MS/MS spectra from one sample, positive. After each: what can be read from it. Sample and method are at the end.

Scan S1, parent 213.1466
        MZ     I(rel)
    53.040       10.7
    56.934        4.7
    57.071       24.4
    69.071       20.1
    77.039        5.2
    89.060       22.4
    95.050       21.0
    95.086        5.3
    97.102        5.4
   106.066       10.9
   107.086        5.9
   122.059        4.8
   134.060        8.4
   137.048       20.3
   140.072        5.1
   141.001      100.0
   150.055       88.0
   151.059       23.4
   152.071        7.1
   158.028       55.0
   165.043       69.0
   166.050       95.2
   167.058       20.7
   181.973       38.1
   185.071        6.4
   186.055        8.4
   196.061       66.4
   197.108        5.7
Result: Best ion formula, uncertain: C10H22NaO3+. This ion alone may not settle the call. Much of the strong signal is not assigned to this ion. RT 0.7 min.

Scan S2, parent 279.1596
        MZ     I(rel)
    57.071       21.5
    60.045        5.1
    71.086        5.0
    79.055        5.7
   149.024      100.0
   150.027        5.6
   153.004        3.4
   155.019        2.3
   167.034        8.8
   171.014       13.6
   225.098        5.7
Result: [M+H]+ of C16H22O4; a weak lead is MEHP, CCCCC(CC)COC(=O)c1ccccc1C(=O)O or something close to it. RT 0.7 min.
Annotated peaks: 57.071: C4H9+ | 71.086: C5H11+ | 79.055: C6H7+ | 149.024: C8H5O3+ | 167.034: C8H7O4+
Candidates for C16H22O4 [M+H]+, with the chance of each: 0.32 MEHP, CCCCC(CC)COC(=O)c1ccccc1C(=O)O | 0.04 Octyl hydrogen phthalate, CCCCCCCCOC(=O)c1ccccc1C(=O)O | 0.64 none of these

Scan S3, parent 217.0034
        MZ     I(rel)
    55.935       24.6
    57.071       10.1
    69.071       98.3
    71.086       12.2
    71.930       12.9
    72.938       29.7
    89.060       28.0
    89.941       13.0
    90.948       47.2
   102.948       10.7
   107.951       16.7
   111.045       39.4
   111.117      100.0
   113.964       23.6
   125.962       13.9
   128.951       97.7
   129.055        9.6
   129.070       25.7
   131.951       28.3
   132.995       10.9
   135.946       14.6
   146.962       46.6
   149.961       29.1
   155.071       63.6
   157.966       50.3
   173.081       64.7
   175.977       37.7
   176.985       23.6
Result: Likely inorganic or metal-containing ion. RT 0.8 min.

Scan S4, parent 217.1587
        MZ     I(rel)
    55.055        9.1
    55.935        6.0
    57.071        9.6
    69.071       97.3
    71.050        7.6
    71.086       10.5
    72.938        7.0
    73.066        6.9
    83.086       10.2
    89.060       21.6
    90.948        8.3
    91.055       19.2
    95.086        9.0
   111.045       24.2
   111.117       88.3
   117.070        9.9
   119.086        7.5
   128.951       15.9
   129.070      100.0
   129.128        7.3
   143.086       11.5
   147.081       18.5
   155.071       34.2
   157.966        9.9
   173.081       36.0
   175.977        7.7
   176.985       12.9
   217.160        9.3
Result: Best ion formula, uncertain: C15H21O+. RT 3.1 min.
Annotated peaks: 55.055: C4H7+ | 57.071: C4H9+ | 69.071: C5H9+ | 71.050: C4H7O+ | 71.086: C5H11+ | 73.066: C4H9O+ | 83.086: C6H11+ | 91.055: C7H7+ | 95.086: C7H11+ | 111.117: C8H15+ | 117.070: C9H9+ | 119.086: C9H11+ | 129.070: C10H9+ | 129.128: C8H17O+ | 143.086: C11H11+ | 147.081: C10H11O+ | 217.160: precursor

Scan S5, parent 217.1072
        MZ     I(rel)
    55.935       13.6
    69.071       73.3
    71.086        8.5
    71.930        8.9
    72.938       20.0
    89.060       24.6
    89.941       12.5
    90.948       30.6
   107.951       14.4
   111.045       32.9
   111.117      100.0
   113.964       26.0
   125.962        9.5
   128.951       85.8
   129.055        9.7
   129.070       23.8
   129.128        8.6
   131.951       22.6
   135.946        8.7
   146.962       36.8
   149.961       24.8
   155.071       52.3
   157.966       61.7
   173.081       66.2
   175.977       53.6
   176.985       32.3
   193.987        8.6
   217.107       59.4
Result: [M+H]+ of C10H16O5; best candidate, uncertain: Lactone G (AA-DEG), O=C1CCCCC(=O)OCCOCCO1. Much of the strong signal is not assigned to this ion. RT 0.8 min.

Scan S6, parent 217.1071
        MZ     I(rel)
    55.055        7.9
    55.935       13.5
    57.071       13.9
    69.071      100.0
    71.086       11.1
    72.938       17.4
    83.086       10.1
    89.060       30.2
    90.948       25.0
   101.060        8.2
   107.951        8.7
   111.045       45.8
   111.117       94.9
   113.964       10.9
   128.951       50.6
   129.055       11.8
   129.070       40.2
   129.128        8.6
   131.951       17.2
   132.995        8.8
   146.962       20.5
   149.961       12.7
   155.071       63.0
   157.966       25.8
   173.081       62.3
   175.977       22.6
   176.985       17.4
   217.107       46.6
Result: Likely formula C10H16O5 ([M+H]+, ion C10H17O5+). RT 1.5 min.
Annotated peaks: 55.055: C4H7+ | 57.071: C4H9+ | 69.071: C5H9+ | 71.086: C5H11+ | 83.086: C6H11+ | 89.060: C4H9O2+ | 101.060: C5H9O2+ | 111.045: C6H7O2+ | 111.117: C8H15+ | 129.055: C6H9O3+ | 129.128: C8H17O+ | 155.071: C8H11O3+ | 173.081: C8H13O4+ | 217.107: precursor
Candidates, with the chance of each: 0.30 Lactone G (AA-DEG), O=C1CCCCC(=O)OCCOCCO1 as [M+H]+ | 0.10 bis(2-hydroxyethyl) hexanedioate, O=C(CCCCC(=O)OCCO)OCCO as [M+H-H2O]+ | 0.03 6-[2-(2-hydroxyethoxy)ethoxy]-6-oxohexanoic acid, O=C(O)CCCCC(=O)OCCOCCO as [M+H-H2O]+ | 0.57 none of these

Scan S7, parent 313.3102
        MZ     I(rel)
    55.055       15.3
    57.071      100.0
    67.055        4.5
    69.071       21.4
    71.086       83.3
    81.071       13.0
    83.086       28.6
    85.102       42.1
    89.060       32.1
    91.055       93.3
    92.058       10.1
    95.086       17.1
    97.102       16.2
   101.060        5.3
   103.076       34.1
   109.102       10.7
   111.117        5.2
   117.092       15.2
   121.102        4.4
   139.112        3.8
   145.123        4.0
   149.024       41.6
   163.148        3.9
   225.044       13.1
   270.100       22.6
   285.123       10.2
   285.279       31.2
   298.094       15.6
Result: Best ion formula, uncertain: C20H41O2+. RT 0.8 min.
Annotated peaks: 55.055: C4H7+ | 57.071: C4H9+ | 67.055: C5H7+ | 69.071: C5H9+ | 71.086: C5H11+ | 81.071: C6H9+ | 83.086: C6H11+ | 85.102: C6H13+ | 95.086: C7H11+ | 97.102: C7H13+ | 101.060: C5H9O2+ | 103.076: C5H11O2+ | 109.102: C8H13+ | 111.117: C8H15+ | 117.092: C6H13O2+ | 121.102: C9H13+ | 145.123: C8H17O2+

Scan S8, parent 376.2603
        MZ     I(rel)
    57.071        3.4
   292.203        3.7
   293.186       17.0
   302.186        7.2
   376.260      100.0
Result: Best ion formula, uncertain: C21H34N3O3+. RT 0.3 min.

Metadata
Source given for the study: environmental samples
Method: hydroxyl derivatization
Dataset: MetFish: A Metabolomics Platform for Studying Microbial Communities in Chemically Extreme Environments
